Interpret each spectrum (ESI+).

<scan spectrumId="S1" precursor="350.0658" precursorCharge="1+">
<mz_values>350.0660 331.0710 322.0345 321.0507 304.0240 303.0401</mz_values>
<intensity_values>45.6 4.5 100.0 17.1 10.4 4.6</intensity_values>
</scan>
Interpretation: Mass differences fit C2H4 to 322.0345, C2H6O to 304.0240. Retention 56.4 min.

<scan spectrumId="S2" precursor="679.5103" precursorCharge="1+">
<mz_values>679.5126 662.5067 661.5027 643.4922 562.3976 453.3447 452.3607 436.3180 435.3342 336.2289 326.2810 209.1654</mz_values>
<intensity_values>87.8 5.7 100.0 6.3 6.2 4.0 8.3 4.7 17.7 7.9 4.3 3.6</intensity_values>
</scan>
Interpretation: [M+H]+ of C36H66N6O6; best candidate, uncertain: O=C1CCCCC(=O)NCCCCCCNC(=O)CCCCC(=O)NCCCCCCNC(=O)CCCCC(=O)NCCCCCCN1. Retention 56.2 min.
Possible structures for C36H66N6O6 [M+H]+ (probability): O=C1CCCCC(=O)NCCCCCCNC(=O)CCCCC(=O)NCCCCCCNC(=O)CCCCC(=O)NCCCCCCN1 0.64; not listed 0.36
Peak assignments: 326.2810 = C18H36N3O2+; 336.2289 = C18H30N3O3+; 435.3342 = C24H43N4O3+; 436.3180 = C24H42N3O4+; 452.3607 = C24H46N5O3+; 453.3447 = C24H45N4O4+; 562.3976 = C30H52N5O5+; 643.4922 = C36H63N6O4+ (loss of 2 H2O); 661.5027 = C36H65N6O5+ (loss of H2O); 679.5126 = precursor

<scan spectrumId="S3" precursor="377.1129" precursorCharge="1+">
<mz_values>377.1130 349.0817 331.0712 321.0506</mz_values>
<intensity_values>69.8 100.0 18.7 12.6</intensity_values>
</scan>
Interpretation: Mass differences fit C2H4 to 349.0817, C2H6O to 331.0712, C4H8 to 321.0506. Ranked ion formulas (unconfirmed): C21H17N2O5+ 0.47. Retention 56.4 min.

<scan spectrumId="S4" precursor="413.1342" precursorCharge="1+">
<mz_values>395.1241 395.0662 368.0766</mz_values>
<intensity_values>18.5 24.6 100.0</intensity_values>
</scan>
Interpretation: Mass differences fit H2O to 395.1241, C2H7N to 368.0766. Ranked ion formulas (unconfirmed): C21H21N2O7+ 0.43. Retention 56.5 min.

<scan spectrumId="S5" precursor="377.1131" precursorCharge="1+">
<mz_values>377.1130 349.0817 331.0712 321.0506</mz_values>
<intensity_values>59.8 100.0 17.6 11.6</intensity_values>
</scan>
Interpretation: Mass differences fit C2H4 to 349.0817, C2H6O to 331.0712, C4H8 to 321.0506. Ranked ion formulas (unconfirmed): C21H17N2O5+ 0.47. Retention 55.2 min.

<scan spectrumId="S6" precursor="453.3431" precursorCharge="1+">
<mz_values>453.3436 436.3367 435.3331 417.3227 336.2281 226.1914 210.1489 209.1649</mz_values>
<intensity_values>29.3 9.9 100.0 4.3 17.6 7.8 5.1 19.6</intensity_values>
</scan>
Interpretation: [M+H]+ of C24H44N4O4; best candidate, uncertain: O=C1CCCCC(=O)NCCCCCCNC(=O)CCCCC(=O)NCCCCCCN1. Retention 55.7 min.
Possible structures for C24H44N4O4 [M+H]+ (probability): O=C1CCCCC(=O)NCCCCCCNC(=O)CCCCC(=O)NCCCCCCN1 0.65; O=C1CCCCCNC(=O)CCCCCNC(=O)CCCCCNC(=O)CCCCCN1 0.08; not listed 0.27
Peak assignments: 209.1649 = C12H21N2O+; 210.1489 = C12H20NO2+; 226.1914 = C12H24N3O+; 336.2281 = C18H30N3O3+; 417.3227 = C24H41N4O2+ (loss of 2 H2O); 435.3331 = C24H43N4O3+ (loss of H2O); 453.3436 = precursor

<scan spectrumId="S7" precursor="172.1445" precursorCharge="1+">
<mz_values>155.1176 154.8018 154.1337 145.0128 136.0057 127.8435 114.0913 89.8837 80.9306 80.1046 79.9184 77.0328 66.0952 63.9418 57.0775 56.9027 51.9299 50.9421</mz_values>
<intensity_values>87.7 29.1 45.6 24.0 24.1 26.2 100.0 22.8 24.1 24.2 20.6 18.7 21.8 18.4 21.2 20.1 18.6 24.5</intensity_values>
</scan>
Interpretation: Ion C8H18N3O+, likely [M+H]+ of C8H17N3O; structure open. Retention 56.7 min.

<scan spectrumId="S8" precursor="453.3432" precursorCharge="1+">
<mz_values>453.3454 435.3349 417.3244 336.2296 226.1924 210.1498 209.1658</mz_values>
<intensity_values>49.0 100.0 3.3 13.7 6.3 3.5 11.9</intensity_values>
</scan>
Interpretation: [M+H]+ of C24H44N4O4; best candidate, uncertain: O=C1CCCCC(=O)NCCCCCCNC(=O)CCCCC(=O)NCCCCCCN1. Retention 56.2 min.
Possible structures for C24H44N4O4 [M+H]+ (probability): O=C1CCCCC(=O)NCCCCCCNC(=O)CCCCC(=O)NCCCCCCN1 0.64; O=C1CCCCCNC(=O)CCCCCNC(=O)CCCCCNC(=O)CCCCCN1 0.08; not listed 0.28
Peak assignments: 209.1658 = C12H21N2O+; 226.1924 = C12H24N3O+; 435.3349 = C24H43N4O3+ (loss of H2O); 453.3454 = precursor

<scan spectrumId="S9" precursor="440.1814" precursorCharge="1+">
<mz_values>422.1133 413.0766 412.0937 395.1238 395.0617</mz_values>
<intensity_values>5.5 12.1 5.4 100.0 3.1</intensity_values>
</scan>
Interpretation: Ion C23H26N3O6+, likely [M+H]+ of C23H25N3O6; structure open. Retention 56.1 min.
Possible structures for C23H25N3O6 [M+H]+ (probability): CCC(O)(C(=O)O)c1cc2n(c(=O)c1CO)Cc1cc3c(CN(C)C)c(O)ccc3nc1-2 0.28; not listed 0.72
Peak assignments: 395.1238 = C21H19N2O6+ (loss of C2H7N)

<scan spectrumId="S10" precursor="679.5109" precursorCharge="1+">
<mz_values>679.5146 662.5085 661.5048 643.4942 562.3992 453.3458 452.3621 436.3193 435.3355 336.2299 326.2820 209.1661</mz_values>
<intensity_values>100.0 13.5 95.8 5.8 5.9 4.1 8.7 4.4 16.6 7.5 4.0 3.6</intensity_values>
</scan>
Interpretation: [M+H]+ of C36H66N6O6; best candidate, uncertain: O=C1CCCCC(=O)NCCCCCCNC(=O)CCCCC(=O)NCCCCCCNC(=O)CCCCC(=O)NCCCCCCN1. Retention 55.0 min.
Possible structures for C36H66N6O6 [M+H]+ (probability): O=C1CCCCC(=O)NCCCCCCNC(=O)CCCCC(=O)NCCCCCCNC(=O)CCCCC(=O)NCCCCCCN1 0.64; not listed 0.36
Peak assignments: 435.3355 = C24H43N4O3+; 436.3193 = C24H42N3O4+; 452.3621 = C24H46N5O3+; 453.3458 = C24H45N4O4+; 643.4942 = C36H63N6O4+ (loss of 2 H2O); 661.5048 = C36H65N6O5+ (loss of H2O); 679.5146 = precursor

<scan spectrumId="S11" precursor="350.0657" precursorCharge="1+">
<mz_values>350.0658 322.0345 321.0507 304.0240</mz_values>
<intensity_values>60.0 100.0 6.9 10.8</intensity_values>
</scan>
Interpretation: Mass differences fit C2H4 to 322.0345, C2H6O to 304.0240. Retention 55.2 min.

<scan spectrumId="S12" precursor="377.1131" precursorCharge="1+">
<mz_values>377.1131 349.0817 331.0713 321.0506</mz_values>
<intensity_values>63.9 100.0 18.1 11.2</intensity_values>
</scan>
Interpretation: Mass differences fit C2H4 to 349.0817, C2H6O to 331.0713, C4H8 to 321.0506. Ranked ion formulas (unconfirmed): C21H17N2O5+ 0.36. Retention 55.8 min.

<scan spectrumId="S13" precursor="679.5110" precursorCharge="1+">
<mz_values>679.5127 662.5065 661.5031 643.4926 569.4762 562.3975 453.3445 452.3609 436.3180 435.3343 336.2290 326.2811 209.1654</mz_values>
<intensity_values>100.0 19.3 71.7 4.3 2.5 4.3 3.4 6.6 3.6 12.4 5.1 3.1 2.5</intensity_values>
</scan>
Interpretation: [M+H]+ of C36H66N6O6; best candidate, uncertain: O=C1CCCCC(=O)NCCCCCCNC(=O)CCCCC(=O)NCCCCCCNC(=O)CCCCC(=O)NCCCCCCN1. Retention 55.6 min.
Possible structures for C36H66N6O6 [M+H]+ (probability): O=C1CCCCC(=O)NCCCCCCNC(=O)CCCCC(=O)NCCCCCCNC(=O)CCCCC(=O)NCCCCCCN1 0.64; not listed 0.36
Peak assignments: 326.2811 = C18H36N3O2+; 336.2290 = C18H30N3O3+; 435.3343 = C24H43N4O3+; 436.3180 = C24H42N3O4+; 452.3609 = C24H46N5O3+; 453.3445 = C24H45N4O4+; 562.3975 = C30H52N5O5+; 643.4926 = C36H63N6O4+ (loss of 2 H2O); 661.5031 = C36H65N6O5+ (loss of H2O); 679.5127 = precursor

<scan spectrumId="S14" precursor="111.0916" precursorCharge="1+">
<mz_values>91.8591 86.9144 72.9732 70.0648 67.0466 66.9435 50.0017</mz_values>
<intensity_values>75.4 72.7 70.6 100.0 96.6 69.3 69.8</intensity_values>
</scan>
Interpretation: Ion formula C6H11N2+; adduct and structure open. Much of the strong signal is not assigned to this ion. Retention 55.9 min.

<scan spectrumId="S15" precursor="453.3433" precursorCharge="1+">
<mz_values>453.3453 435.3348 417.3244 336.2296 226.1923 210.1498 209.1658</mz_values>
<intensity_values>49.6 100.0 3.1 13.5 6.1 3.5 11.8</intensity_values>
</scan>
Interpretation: [M+H]+ of C24H44N4O4; best candidate, uncertain: O=C1CCCCC(=O)NCCCCCCNC(=O)CCCCC(=O)NCCCCCCN1. Retention 55.1 min.
Possible structures for C24H44N4O4 [M+H]+ (probability): O=C1CCCCC(=O)NCCCCCCNC(=O)CCCCC(=O)NCCCCCCN1 0.64; O=C1CCCCCNC(=O)CCCCCNC(=O)CCCCCNC(=O)CCCCCN1 0.08; not listed 0.28
Peak assignments: 209.1658 = C12H21N2O+; 226.1923 = C12H24N3O+; 435.3348 = C24H43N4O3+ (loss of H2O); 453.3453 = precursor

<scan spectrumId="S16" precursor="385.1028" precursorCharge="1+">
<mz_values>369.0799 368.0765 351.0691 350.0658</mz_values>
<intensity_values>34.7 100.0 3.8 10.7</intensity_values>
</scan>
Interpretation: Ion formula probably C19H17N2O7+. Retention 55.5 min.
Peak assignments: 350.0658 = C19H12NO6+ (loss of H2O + NH3); 368.0765 = C19H14NO7+ (loss of NH3)

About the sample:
Source given for the study: environmental samples
MS platform: LTQ Orbitrap Velos Pro
Preparation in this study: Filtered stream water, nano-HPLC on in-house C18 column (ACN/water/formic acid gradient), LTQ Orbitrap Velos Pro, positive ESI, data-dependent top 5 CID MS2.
Time: day 28
Treatment: DBNPA biocide
Microcosm type: biotic
Health: hydraulic fracturing impacted
Material: stream water
Setting: Alex Branch stream
Title: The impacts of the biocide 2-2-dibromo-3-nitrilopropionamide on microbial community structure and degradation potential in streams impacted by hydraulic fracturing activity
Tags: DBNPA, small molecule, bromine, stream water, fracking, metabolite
